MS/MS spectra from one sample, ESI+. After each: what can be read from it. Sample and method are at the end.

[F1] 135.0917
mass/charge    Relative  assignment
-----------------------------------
     66.034          11 C4H4N+ (C4H7N lost)
     67.055           1 C5H7+ (C3H4N2 lost)
     80.050           2 C5H6N+ (C3H5N lost)
     93.045           1 C5H5N2+ (C3H6 lost)
     93.058           1
     94.053           1
    107.061           1 C6H7N2+ (C2H4 lost)
    108.081           1 C7H10N+ (HCN lost)
    111.055           3
    119.060           1 C7H7N2+ (CH4 lost)
    120.068           2  C7H8N2+•
    125.071           7
    133.076           1
    135.092         100 C8H11N2+ precursor
Assignment: Likely formula C8H10N2 ([M+H]+, ion C8H11N2+). It comes off at 1.5 min. Energy setting: 57.
Possible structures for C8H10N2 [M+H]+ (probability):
- 5,6,7,8-tetrahydroquinoxaline, c1cnc2c(n1)CCCC2: 0.13
- 2-Allyl-6-methylpyrazine, C=CCc1cncc(C)n1: 0.06
- something else: 0.81

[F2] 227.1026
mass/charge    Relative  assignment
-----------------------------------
     56.050           3
     70.066         100    C4H8N+
     71.069           4
     79.055           2
     84.045          35   C4H6NO+
     85.048           2
     98.060           1
    105.070           7     C8H9+
    125.071           9  C6H9N2O+
    136.040           2
    154.065           4
    179.045           3
    181.097          24 C9H13N2O2+ (CH2O2 lost)
    182.101           2
    199.087          11
    209.092          35 C10H13N2O3+ (H2O lost)
    210.096           7
    227.104          14 C10H15N2O4+ precursor
Assignment: Tentatively Cyclo(Pro-Glu), O=C(O)CCC1NC(=O)C2CCCN2C1=O or a related isomer (C10H14N2O4, [M+H]+). Likely class: Carboxylic acids and derivatives. It comes off at 1.5 min. Energy setting: 57.
Possible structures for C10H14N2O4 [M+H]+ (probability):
- Cyclo(Pro-Glu), O=C(O)CCC1NC(=O)C2CCCN2C1=O: 0.58
- CC(C(=O)O)N1CC(=O)N2CCCC2C1=O: 0.03
- something else: 0.39

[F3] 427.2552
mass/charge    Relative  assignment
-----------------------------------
     70.029           4
     70.066         100    C4H8N+
     72.045           6   C3H6NO+
     83.061           7   C4H7N2+
     86.097          19   C5H12N+
    127.087           8 C6H11N2O+
    128.107          22  C7H14NO+
    139.123           8  C8H15N2+
    155.081           6 C7H11N2O2+
    167.118           7 C9H15N2O+
    185.129           3
    195.113          27 C10H15N2O2+
    213.123          10 C10H17N2O3+
    215.139          39 C10H19N2O3+
    272.161          17 C12H22N3O4+
    310.177           4
    409.245           6 C20H33N4O5+ (H2O lost)
    427.256           4 C20H35N4O6+ precursor
Assignment: Likely formula C20H34N4O6 ([M+H]+, ion C20H35N4O6+). Likely class: Polypeptides. It comes off at 1.5 min. Energy setting: 57.
Possible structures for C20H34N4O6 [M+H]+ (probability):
- CC(=O)NC(CC(C)C)C(=O)NCC(=O)N1CCCC1C(=O)NC(C(=O)O)C(C)C (in silico): 0.12
- something else: 0.88

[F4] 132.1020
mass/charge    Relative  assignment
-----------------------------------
     69.070           7 C5H9+ (CH5NO2 lost)
     69.074           1
     86.097         100 C5H12N+ (CH2O2 lost)
    132.101           2 C6H14NO2+ precursor
Assignment: Likely formula C6H13NO2 ([M+H]+, ion C6H14NO2+). Likely class: Carboxylic acids and derivatives. It comes off at 1.5 min. Energy setting: 57.
Possible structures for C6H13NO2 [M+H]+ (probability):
- Leucine, CC(C)CC(N)C(=O)O: 0.34
- Isoleucine, CCC(C)C(N)C(=O)O: 0.08
- Norleucine, CCCCC(N)C(=O)O: 0.03
- something else: 0.55

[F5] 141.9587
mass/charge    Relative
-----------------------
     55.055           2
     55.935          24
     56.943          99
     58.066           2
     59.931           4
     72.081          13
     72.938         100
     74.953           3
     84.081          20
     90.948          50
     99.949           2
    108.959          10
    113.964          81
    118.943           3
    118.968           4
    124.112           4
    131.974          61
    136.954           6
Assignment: Reads as inorganic or metal-containing ion. It comes off at 1.5 min. Energy setting: 57.

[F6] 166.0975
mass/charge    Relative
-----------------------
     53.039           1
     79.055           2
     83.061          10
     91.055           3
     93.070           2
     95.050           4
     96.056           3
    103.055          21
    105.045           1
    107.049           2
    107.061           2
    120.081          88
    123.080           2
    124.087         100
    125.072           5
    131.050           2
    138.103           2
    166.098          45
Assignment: Likely formula C8H11N3O ([M+H]+, ion C8H12N3O+). It comes off at 1.5 min. Energy setting: 57.

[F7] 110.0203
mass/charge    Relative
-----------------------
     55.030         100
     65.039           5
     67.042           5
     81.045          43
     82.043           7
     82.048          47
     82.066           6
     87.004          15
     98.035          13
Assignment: Reads as magnesium adduct ion (MgC2H4N3O+). This scan alone may not settle the call. It comes off at 1.5 min. Energy setting: 57.

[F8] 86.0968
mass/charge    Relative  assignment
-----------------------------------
     50.017           4
     51.975           4
     56.050          14 C3H6N+ (C2H6 lost)
     57.055           5
     57.058          21
     58.066           9 C3H8N+ (C2H4 lost)
     69.034          25
     69.070          45 C5H9+ (NH3 lost)
     71.073          14
     86.097         100 C5H12N+ precursor
Assignment: Likely formula C5H11N ([M+H]+, ion C5H12N+). It comes off at 1.5 min. Energy setting: 57.
Possible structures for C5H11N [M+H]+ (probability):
- pentan-2-imine, CCCC(C)=N: 0.14
- Piperidine, C1CCNCC1: 0.10
- something else: 0.76

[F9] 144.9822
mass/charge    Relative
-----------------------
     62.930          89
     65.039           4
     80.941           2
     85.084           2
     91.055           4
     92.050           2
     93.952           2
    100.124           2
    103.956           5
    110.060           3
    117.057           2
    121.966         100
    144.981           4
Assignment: Reads as inorganic or metal-containing ion. This scan alone may not settle the call. It comes off at 1.5 min. Energy setting: 57.

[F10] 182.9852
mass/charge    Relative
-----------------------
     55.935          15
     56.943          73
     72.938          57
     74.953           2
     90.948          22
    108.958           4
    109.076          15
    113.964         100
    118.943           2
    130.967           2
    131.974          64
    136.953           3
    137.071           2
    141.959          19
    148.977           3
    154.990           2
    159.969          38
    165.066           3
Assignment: Reads as inorganic or metal-containing ion. It comes off at 1.5 min. Energy setting: 57.

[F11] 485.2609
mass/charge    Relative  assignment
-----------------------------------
     56.050           7    C3H6N+
     69.070           3
     70.066           2
     77.091           2
     84.045          55   C4H6NO+
     86.097          56   C5H12N+
    104.107           3
    129.066           4 C5H9N2O2+
    132.102          23 C6H14NO2+
    136.017           2
    141.066           2
    197.129          25 C10H17N2O2+
    225.124           5 C11H17N2O3+
    241.971           2
    243.134         100 C11H19N2O4+
    243.163           3
    243.930           2
    354.091           2
Assignment: Tentative composition C22H37N4O8+. Likely class: Carboxylic acids and derivatives. It comes off at 1.6 min. Energy setting: 57.

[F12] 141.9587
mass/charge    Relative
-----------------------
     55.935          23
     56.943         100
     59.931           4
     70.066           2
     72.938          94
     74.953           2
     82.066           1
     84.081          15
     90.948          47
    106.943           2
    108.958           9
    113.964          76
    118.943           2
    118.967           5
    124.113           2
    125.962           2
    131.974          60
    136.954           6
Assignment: Reads as inorganic or metal-containing ion. It comes off at 1.6 min. Energy setting: 57.

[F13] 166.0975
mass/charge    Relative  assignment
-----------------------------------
     53.039           2
     79.055           4
     83.061          11 C4H7N2+ (C4H5NO lost)
     91.055           3
     93.070           2
     95.049           4
     96.056           3
    103.055          20
    107.050           1
    107.061           3
    120.081          77
    123.079           3
    124.051           1
    124.087         100 C6H10N3+ (C2H2O lost)
    125.071           5 C6H9N2O+ (C2H3N lost)
    131.049           2
    138.103           2
    166.098          54 C8H12N3O+ precursor
Assignment: Likely formula C8H11N3O ([M+H]+, ion C8H12N3O+). It comes off at 1.6 min. Energy setting: 57.

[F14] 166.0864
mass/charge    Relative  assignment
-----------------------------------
     53.039           2
     66.034           2
     69.045           2
     79.055           3
     83.061          12
     91.055           3
     93.070           2
     95.050           5 C6H7O+ (C3H5NO lost)
     96.056           3
    103.055          24 C8H7+ (CH5NO2 lost)
    107.049           2
    107.061           3
    120.081          89 C8H10N+ phenylalanine immonium
    123.079           2
    124.087         100
    125.071           5
    131.049           2
    138.103           4
Assignment: [M+H]+ of C9H11NO2, probably Phenylalanine, NC(Cc1ccccc1)C(=O)O. Likely class: Carboxylic acids and derivatives. The spectrum may be mixed. It comes off at 1.6 min. Energy setting: 57.
Possible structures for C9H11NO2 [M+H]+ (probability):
- Phenylalanine, NC(Cc1ccccc1)C(=O)O: 0.88
- something else: 0.12

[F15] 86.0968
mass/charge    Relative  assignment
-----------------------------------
     56.050          12 C3H6N+ (C2H6 lost)
     57.058          16
     58.066          11 C3H8N+ (C2H4 lost)
     69.034          17
     69.070          44 C5H9+ (NH3 lost)
     86.097         100 C5H12N+ precursor
Assignment: Likely formula C5H11N ([M+H]+, ion C5H12N+). It comes off at 1.6 min. Energy setting: 57.
Possible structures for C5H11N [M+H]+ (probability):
- Piperidine, C1CCNCC1: 0.39
- 3-methylbutan-1-imine, CC(C)CC=N: 0.10
- 2-methylbutan-1-imine, CCC(C)C=N: 0.04
- something else: 0.47

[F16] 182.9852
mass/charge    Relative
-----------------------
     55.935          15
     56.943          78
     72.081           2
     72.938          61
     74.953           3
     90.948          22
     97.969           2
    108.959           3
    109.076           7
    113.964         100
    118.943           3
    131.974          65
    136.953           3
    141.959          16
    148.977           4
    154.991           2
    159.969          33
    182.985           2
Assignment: Reads as inorganic or metal-containing ion. It comes off at 1.6 min. Energy setting: 57.

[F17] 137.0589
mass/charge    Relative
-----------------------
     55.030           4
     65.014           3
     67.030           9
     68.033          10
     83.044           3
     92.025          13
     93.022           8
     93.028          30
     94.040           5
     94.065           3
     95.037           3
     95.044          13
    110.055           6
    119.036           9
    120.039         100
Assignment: Fragments with one fitting formula: 94.040 C4H4N3+, 92.025 C4H2N3+, 67.030 C3H3N2+. No formula scored well. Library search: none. The spectrum may be mixed. It comes off at 1.6 min. Energy setting: 57.

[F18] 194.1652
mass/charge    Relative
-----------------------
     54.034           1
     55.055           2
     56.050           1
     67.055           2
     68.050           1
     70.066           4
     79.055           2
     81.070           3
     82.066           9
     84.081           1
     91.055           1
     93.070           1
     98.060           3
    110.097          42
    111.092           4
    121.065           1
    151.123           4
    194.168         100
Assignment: Ranked ion formulas (unconfirmed): C11H20N3+ 0.84. The first would be C11H19N3 as [M+H]+. If C11H20N3+: fragments: 151.123 C9H15N2+, 111.092 C6H11N2+, 110.097 C7H12N+, 82.066 C5H8N+, 81.070 C6H9+, 70.066 C4H8N+, 67.055 C5H7+. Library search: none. It comes off at 1.6 min. Energy setting: 57.

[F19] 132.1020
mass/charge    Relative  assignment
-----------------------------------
     69.070           6 C5H9+ (CH5NO2 lost)
     79.880           1
     86.097         100 C5H12N+ (CH2O2 lost)
     89.929           1
    115.102           1
    132.102           3 C6H14NO2+ precursor
Assignment: Likely formula C6H13NO2 ([M+H]+, ion C6H14NO2+). Likely class: Carboxylic acids and derivatives. It comes off at 1.6 min. Energy setting: 57.
Possible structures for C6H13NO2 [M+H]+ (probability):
- Norleucine, CCCCC(N)C(=O)O: 0.30
- Leucine, CC(C)CC(N)C(=O)O: 0.09
- something else: 0.61

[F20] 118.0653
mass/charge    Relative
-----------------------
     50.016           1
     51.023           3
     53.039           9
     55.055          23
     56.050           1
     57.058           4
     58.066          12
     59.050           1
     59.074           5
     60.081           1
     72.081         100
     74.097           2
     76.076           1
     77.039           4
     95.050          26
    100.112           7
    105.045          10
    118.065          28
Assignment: Composition C8H8N+; not identified further. May be an in-source fragment. Much of the strong signal is not assigned to this ion. The spectrum may be mixed. It comes off at 1.6 min. Energy setting: 57.

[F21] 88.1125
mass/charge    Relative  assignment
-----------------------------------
     60.081           3 C3H10N+ (C2H4 lost)
     70.066           9
     71.086           8 C5H11+ (NH3 lost)
     88.113         100 C5H14N+ precursor
Assignment: Composition C5H14N+; not identified further. Likely class: Organonitrogen compounds. It comes off at 1.6 min. Energy setting: 57.
Possible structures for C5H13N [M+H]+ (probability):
- Isoamylamine, CC(C)CCN: 0.37
- 2-Methylbutylamine, CCC(C)CN: 0.20
- Pentylamine, CCCCCN: 0.14
- something else: 0.29

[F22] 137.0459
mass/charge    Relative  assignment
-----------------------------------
     55.030           6 C2H3N2+ (C3H2N2O lost)
     65.014           1 C3HN2+ (C2H4N2O lost)
     67.030           4 C3H3N2+ (C2H2N2O lost)
     68.033           2
     82.040           5 C3H4N3+ (C2HNO lost)
     92.025           6 C4H2N3+ (CH3NO lost)
     93.022           2
     93.028           8
     94.040           8 C4H4N3+ (HNCO lost)
     94.066           1
     95.043           3
    109.051           1
    110.035          11 C4H4N3O+ (HCN lost)
    110.054           2
    112.051           1
    119.035          13 C5H3N4+ (H2O lost)
    120.040          25
    137.046         100 C5H5N4O+ precursor
Assignment: Likely formula C5H4N4O ([M+H]+, ion C5H5N4O+). The spectrum may be mixed. It comes off at 1.6 min. Energy setting: 57.
Possible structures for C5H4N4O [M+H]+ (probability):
- Hypoxanthine, Oc1ncnc2nc[nH]c12: 0.38
- 2-Hydroxypurine, O=c1ncc2[nH]cnc2[nH]1: 0.07
- Allopurinol, Oc1ncnc2n[nH]cc12: 0.05
- 1,3-dihydroimidazo[4,5-b]pyrazin-2-one, O=c1[nH]c2nccnc2[nH]1: 0.04
- something else: 0.46

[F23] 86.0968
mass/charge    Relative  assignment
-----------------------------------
     56.050          10 C3H6N+ (C2H6 lost)
     57.058          18
     58.066           8 C3H8N+ (C2H4 lost)
     69.034          15
     69.070          43 C5H9+ (NH3 lost)
     86.097         100 C5H12N+ precursor
Assignment: Tentative composition C5H12N+. It comes off at 1.7 min. Energy setting: 57.
Possible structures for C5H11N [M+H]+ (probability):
- pent-1-en-2-amine, C=C(N)CCC: 0.13
- Piperidine, C1CCNCC1: 0.09
- 3-methylbutan-2-imine, CC(=N)C(C)C: 0.08
- 3-methylbut-1-en-1-amine, CC(C)C=CN: 0.06
- Cyclopentylamine, NC1CCCC1: 0.03
- something else: 0.61

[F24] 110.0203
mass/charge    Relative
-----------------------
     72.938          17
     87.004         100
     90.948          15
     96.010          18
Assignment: Reads as magnesium adduct ion (MgC2H4N3O+). This scan alone may not settle the call. It comes off at 1.7 min. Energy setting: 57.

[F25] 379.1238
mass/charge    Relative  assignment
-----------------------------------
     68.050           4    C4H6N+
     82.065           6    C5H8N+
     83.073           4
     84.081           5   C5H10N+
     94.040           3
    110.035           5
    119.035           5
    136.062          15
    137.046          61
    271.106           3 C13H14F3N2O+
    278.040           3 C12H6F6N+
    291.111           3 C16H14F3N2+ (CH3F3O lost)
    297.055           4
    321.101           3
    331.085           2
    333.082           5 C15H11F6N2+ (C2H6O lost)
    361.113          30
    379.124         100 C17H17F6N2O+ precursor
Assignment: [M+H]+ of C17H16F6N2O; best candidate, uncertain: mefloquine, OC(c1cc(C(F)(F)F)nc2c(C(F)(F)F)cccc12)C1CCCCN1. Likely class: Quinolines and derivatives. The spectrum may be mixed. It comes off at 1.7 min. Energy setting: 57.
Possible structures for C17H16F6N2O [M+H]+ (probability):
- mefloquine, OC(c1cc(C(F)(F)F)nc2c(C(F)(F)F)cccc12)C1CCCCN1: 0.56
- something else: 0.44

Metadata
MS platform: Thermo Q Exactive HF hybrid Orbitrap
Treatment: Mefloquinehydrochloride
Run type: medium control
Material: bacterial growth medium
Dose: 20 µM
Medium: Brain Heart Infusion
Sample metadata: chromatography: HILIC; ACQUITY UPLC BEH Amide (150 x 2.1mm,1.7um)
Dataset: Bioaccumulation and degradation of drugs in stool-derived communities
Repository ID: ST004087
